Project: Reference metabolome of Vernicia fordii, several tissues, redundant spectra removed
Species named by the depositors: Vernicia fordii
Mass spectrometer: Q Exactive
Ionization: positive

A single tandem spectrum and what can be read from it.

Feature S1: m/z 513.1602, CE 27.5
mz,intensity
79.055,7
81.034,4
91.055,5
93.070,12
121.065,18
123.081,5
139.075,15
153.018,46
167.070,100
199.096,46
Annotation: Ion C23H29O13+, likely [M+H]+ of C23H28O13; structure open. Estimated probability 0.86.
Annotated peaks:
79.055 = C6H7+
81.034 = C5H5O+
91.055 = C7H7+
93.070 = C7H9+
121.065 = C8H9O+
123.081 = C8H11O+
139.075 = C8H11O2+
153.018 = C7H5O4+
167.070 = C9H11O3+
199.096 = C10H15O4+
